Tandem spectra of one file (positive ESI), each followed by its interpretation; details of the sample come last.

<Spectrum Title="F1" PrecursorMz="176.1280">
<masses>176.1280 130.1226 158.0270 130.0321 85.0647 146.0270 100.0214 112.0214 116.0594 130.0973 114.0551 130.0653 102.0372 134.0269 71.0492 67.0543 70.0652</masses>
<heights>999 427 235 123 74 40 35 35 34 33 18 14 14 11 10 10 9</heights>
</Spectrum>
Ion C8H18NO3+, likely [M+H]+ of C8H17NO3; structure open. Likely class: Carboxylic acids and derivatives. (p = 0.90). It comes off at 2.6 min.
Peak assignments: 85.0647 C5H9O+ (C3H9NO2 lost); 114.0551 C5H8NO2+ (C3H10O lost); 130.1226 C7H16NO+ (CH2O2 lost); 176.1280 C8H18NO3+ (precursor)
Ranked candidates for C8H17NO3 [M+H]+: 2-(1-hydroxypropan-2-ylamino)-3-methylbutanoic acid, CC(CO)NC(C(=O)O)C(C)C, p=0.22; 2-(3-hydroxypropylamino)-3-methylbutanoic acid, CC(C)C(NCCCO)C(=O)O, p=0.03; 2-(5-hydroxypentylamino)propanoic acid, CC(NCCCCCO)C(=O)O, p=0.03; something else, p=0.72

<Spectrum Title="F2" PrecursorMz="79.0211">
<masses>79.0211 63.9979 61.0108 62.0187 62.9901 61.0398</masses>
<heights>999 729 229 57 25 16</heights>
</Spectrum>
Dimethyl sulfoxide, C[S+](C)[O-]; C2H6OS, [M+H]+. No standard was run. (p = 0.90). It comes off at 2.6 min.
Peak assignments: 61.0108 C2H5S+ (H2O lost); 79.0211 C2H7OS+ (precursor)
Ranked candidates for C2H6OS [M+H]+: Dimethyl sulfoxide, C[S+](C)[O-], p=0.90; something else, p=0.10

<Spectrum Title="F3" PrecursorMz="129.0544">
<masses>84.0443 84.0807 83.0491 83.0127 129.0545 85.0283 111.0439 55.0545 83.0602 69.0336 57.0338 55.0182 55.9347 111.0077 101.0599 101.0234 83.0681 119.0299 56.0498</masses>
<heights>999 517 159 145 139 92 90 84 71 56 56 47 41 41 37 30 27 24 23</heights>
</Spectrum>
Losses from the precursor: CH2O2 to 83.0491, C2H6O to 83.0127. By mass alone: 111.0439 C6H7O2+, 85.0283 C4H5O2+, 84.0443 C4H6NO+, 83.0602 C4H7N2+, 83.0491 C5H7O+, 83.0127 C4H3O2+, 69.0336 C4H5O+, 57.0338 C3H5O+, 55.0545 C4H7+. Possible markers: 84.0443 (glutamate or glutamine fragment). No formula scored well. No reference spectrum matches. It comes off at 2.6 min.

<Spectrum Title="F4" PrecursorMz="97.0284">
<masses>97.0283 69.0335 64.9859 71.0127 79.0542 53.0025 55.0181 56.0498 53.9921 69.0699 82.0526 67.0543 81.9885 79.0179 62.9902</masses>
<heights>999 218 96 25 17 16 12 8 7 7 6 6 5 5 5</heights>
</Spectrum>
Best ion formula, uncertain: C5H5O2+. May be an in-source fragment. (p = 0.87). It comes off at 2.6 min.
Peak assignments: 53.0025 C3HO+ (C2H4O lost); 55.0181 C3H3O+ (C2H2O lost); 69.0335 C4H5O+ (CO lost); 71.0127 C3H3O2+ (C2H2 lost); 97.0283 C5H5O2+ (precursor)

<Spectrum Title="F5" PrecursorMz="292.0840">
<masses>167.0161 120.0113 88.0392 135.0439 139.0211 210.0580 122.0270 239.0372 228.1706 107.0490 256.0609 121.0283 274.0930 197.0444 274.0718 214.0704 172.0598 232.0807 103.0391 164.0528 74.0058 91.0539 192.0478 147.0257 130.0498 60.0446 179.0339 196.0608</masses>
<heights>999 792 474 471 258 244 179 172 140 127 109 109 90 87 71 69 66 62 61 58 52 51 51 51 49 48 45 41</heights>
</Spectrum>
[M+H]+ of C11H17NO6S; best candidate, uncertain: Hawkinsin, NC(CSC1CC(O)C=CC1(O)CC(=O)O)C(=O)O. Likely class: Carboxylic acids and derivatives. (p = 0.59). It comes off at 2.6 min.
Peak assignments: 60.0446 C2H6NO+; 74.0058 C2H4NS+; 88.0392 C3H6NO2+; 91.0539 C7H7+; 103.0391 C4H7O3+ (C7H11NO3S lost); 107.0490 C7H7O+ (C4H11NO5S lost); 120.0113 C3H6NO2S+ (C8H12O4 lost); 121.0283 C7H5O2+ (C4H13NO4S lost); 122.0270 C3H8NO2S+ (C8H10O4 lost); 130.0498 C5H8NO3+ (C6H10O3S lost); 135.0439 C8H7O2+ (C3H11NO4S lost); 139.0211 C7H7OS+ (C4H11NO5 lost); 147.0257 C9H7S+ (C2H11NO6 lost); 164.0528 C9H10NS+ (C2H8O6 lost); 167.0161 C8H7O2S+ (C3H11NO4 lost); 172.0598 C7H10NO4+ (C4H8O2S lost); 179.0339 C9H7O4+ (C2H11NO2S lost); 192.0478 C10H10NOS+ (CH8O5 lost); 196.0608 C9H10NO4+ (C2H8O2S lost); 197.0444 C9H9O5+ (C2H9NOS lost); 210.0580 C10H12NO2S+ (CH6O4 lost); 214.0704 C9H12NO5+ (C2H6OS lost); 232.0807 C9H14NO6+ (C2H4S lost); 239.0372 C11H11O4S+ (2 H2O + NH3 lost)
Ranked candidates for C11H17NO6S [M+H]+: Hawkinsin, NC(CSC1CC(O)C=CC1(O)CC(=O)O)C(=O)O, p=0.59; something else, p=0.41

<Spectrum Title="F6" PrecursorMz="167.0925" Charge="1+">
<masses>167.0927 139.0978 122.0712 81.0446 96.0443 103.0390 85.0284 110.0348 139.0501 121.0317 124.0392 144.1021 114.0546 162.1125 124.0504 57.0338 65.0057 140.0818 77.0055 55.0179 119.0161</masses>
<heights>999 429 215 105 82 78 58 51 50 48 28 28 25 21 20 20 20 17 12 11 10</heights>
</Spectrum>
Ion C7H11N4O+, likely [M+H]+ of C7H10N4O; structure open. (p = 0.87). It comes off at 2.7 min.
Peak assignments: 57.0338 C3H5O+ (C4H6N4 lost); 81.0446 C4H5N2+ (C3H6N2O lost); 96.0443 C5H6NO+ (C2H5N3 lost); 110.0348 C4H4N3O+ (C3H7N lost); 122.0712 C6H8N3+ (CH3NO lost); 124.0504 C5H6N3O+ (C2H5N lost); 139.0978 C6H11N4+ (CO lost); 140.0818 C6H10N3O+ (HCN lost); 167.0927 C7H11N4O+ (precursor)
Ranked candidates for C7H10N4O [M+H]+: 4-amino-5-formamidomethyl-2-methylpyrimidine, Cc1ncc(CNC=O)c(N)n1, p=0.44; something else, p=0.56

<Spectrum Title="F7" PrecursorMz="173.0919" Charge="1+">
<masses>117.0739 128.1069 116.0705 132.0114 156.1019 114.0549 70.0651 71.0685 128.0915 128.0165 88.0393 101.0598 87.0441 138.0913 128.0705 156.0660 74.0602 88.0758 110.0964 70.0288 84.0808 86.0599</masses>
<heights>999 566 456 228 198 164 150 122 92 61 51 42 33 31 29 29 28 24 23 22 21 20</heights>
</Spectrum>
Ion C7H13N2O3+, likely [M+H]+ of C7H12N2O3; structure open. Some main peaks are unassigned, so the spectrum may be mixed. It comes off at 2.7 min.

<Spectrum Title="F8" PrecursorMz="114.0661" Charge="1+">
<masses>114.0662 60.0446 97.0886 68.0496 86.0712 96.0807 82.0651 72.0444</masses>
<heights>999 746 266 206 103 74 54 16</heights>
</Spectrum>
Ion formula C4H8N3O+; adduct and structure open. (p = 0.99). It comes off at 2.7 min.
Peak assignments: 60.0446 C2H6NO+ (C2H2N2 lost); 86.0712 C3H8N3+ (CO lost); 114.0662 C4H8N3O+ (precursor)
Ranked candidates: Creatine, CN(CC(=O)O)C(=N)N as [M+H-H2O]+, p=0.26; Creatinine, CN1CC(=O)NC1=N as [M+H]+, p=0.15; something else, p=0.59

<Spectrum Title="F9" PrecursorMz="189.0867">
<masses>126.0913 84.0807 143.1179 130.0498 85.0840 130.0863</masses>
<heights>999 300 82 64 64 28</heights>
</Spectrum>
Ion C7H13N2O4+, likely [M+H]+ of C7H12N2O4; structure open. It comes off at 2.7 min.

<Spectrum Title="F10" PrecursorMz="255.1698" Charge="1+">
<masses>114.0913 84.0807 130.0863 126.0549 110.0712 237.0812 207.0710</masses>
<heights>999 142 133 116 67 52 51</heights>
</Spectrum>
Best ion formula, uncertain: C13H23N2O3+. This ion alone may not settle the call. (p = 0.71). It comes off at 2.7 min.
Peak assignments: 84.0807 C5H10N+ (C8H13NO3 lost); 114.0913 C6H12NO+ (C7H11NO2 lost); 126.0549 C6H8NO2+ (C7H15NO lost); 130.0863 C6H12NO2+ (C7H11NO lost)

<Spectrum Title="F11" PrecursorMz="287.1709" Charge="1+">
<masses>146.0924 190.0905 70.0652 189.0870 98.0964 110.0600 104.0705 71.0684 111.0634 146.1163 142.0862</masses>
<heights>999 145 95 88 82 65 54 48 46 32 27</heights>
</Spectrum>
Ranked ion formulas (unconfirmed): C12H23N4O4+, score 0.67. Top candidate: [M+H]+ of C12H22N4O4. Assuming C12H23N4O4+: peaks explained: 189.0870 C7H13N2O4+, 146.0924 C5H12N3O2+, 110.0600 C6H8NO+, 104.0705 C4H10NO2+, 98.0964 C6H12N+, 70.0652 C4H8N+. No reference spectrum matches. It comes off at 2.7 min.

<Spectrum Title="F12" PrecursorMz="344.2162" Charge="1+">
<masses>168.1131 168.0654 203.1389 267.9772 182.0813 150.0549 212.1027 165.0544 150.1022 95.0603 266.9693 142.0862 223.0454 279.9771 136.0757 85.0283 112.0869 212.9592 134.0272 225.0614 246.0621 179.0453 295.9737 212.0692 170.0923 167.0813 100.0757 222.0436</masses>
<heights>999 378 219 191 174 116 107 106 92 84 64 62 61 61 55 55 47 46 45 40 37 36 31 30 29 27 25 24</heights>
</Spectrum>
By mass alone: 168.1131 C8H14N3O+, 168.0654 C8H10NO3+, 150.1022 C8H12N3+, 142.0862 C7H12NO2+, 136.0757 C8H10NO+, 95.0603 C5H7N2+, 85.0283 C4H5O2+. No formula scored well. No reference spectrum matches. It comes off at 2.7 min.

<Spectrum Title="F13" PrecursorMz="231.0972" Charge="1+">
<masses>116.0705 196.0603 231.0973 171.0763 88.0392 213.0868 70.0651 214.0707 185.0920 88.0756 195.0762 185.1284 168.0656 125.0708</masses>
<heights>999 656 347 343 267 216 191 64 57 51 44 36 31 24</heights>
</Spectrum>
[M+H]+ of C9H14N2O5; probably Aspartyl-proline, NC(CC(=O)O)C(=O)N1CCCC1C(=O)O or a near isomer. Likely class: Carboxylic acids and derivatives. (p = 0.71). It comes off at 2.7 min.
Peak assignments: 70.0651 C4H8N+ (C5H7NO5 lost); 88.0392 C3H6NO2+ (C6H9NO3 lost); 88.0756 C4H10NO+ (C5H5NO4 lost); 116.0705 C5H10NO2+ (C4H5NO3 lost); 171.0763 C7H11N2O3+ (C2H4O2 lost); 185.0920 C8H13N2O3+ (CH2O2 lost); 195.0762 C9H11N2O3+ (2 H2O lost); 196.0603 C9H10NO4+ (H2O + NH3 lost); 213.0868 C9H13N2O4+ (H2O lost); 214.0707 C9H12NO5+ (NH3 lost); 231.0973 C9H15N2O5+ (precursor)
Ranked candidates for C9H14N2O5 [M+H]+: Aspartyl-proline, NC(CC(=O)O)C(=O)N1CCCC1C(=O)O, p=0.71; something else, p=0.29

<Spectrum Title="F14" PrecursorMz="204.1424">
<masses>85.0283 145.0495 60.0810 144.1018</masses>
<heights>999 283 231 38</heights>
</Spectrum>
Best ion formula, uncertain: C9H19N2O3+. The selected precursor is its M+1 isotope peak. (p = 0.86). It comes off at 2.7 min.

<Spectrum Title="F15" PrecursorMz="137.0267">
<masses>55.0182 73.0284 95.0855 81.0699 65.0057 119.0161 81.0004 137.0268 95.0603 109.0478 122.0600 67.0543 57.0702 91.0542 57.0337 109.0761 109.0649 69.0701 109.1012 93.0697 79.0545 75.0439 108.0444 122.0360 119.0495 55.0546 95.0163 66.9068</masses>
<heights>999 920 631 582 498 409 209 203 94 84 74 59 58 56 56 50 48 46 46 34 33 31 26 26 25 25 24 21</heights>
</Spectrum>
[M+H]+ of C4H8O3S; best candidate, uncertain: 3-methylsulfinylpropanoic acid, C[S+]([O-])CCC(=O)O. (p = 0.69). It comes off at 2.7 min.
Peak assignments: 55.0182 C3H3O+ (CH6O2S lost); 57.0337 C3H5O+ (CH4O2S lost); 57.0702 C4H9+ (SO3 lost); 65.0057 CH5OS+ (C3H4O2 lost); 73.0284 C3H5O2+ (CH4OS lost); 81.0004 CH5O2S+ (C3H4O lost); 119.0161 C4H7O2S+ (H2O lost); 137.0268 C4H9O3S+ (precursor)
Ranked candidates for C4H8O3S [M+H]+: 3-methylsulfinylpropanoic acid, C[S+]([O-])CCC(=O)O, p=0.69; something else, p=0.31

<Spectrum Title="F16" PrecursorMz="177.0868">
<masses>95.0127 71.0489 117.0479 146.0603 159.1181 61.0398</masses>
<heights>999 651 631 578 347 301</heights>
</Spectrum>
Best ion formula, uncertain: C6H13N2O4+. (p = 0.68). It comes off at 2.7 min.
Peak assignments: 71.0489 C4H7O+ (C2H6N2O3 lost); 95.0127 C5H3O2+ (CH10N2O2 lost)
Ranked candidates for C6H12N2O4 [M+H]+: [(4S,5R)-4-hydroxy-5-(hydroxymethyl)oxolan-2-yl]urea, NC(=O)NC1CC(O)C(CO)O1, p=0.42; something else, p=0.58

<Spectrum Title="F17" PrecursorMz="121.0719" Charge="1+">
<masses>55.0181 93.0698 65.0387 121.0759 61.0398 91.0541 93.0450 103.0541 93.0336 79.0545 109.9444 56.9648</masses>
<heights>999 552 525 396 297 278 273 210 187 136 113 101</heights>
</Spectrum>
No formula scored well. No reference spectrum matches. It comes off at 2.7 min.

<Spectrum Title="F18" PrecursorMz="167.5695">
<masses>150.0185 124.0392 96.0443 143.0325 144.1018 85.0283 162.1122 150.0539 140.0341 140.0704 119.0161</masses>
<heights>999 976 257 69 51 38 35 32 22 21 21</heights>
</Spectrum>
No formula scored well. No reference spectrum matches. It comes off at 2.7 min.

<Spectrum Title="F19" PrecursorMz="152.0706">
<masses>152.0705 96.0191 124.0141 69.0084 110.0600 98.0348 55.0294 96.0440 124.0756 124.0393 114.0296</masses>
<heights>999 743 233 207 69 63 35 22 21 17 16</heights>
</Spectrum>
Ion formula C8H10NO2+; adduct and structure open. A better scan would help confirm this. It comes off at 2.7 min.

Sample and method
Source: Homo sapiens
Method: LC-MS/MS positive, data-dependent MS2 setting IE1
Material: urine
Treatment: nonsmokers
Project: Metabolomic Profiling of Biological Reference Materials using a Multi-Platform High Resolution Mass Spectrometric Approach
Keywords: Metabolomics, Biofluid
Accession: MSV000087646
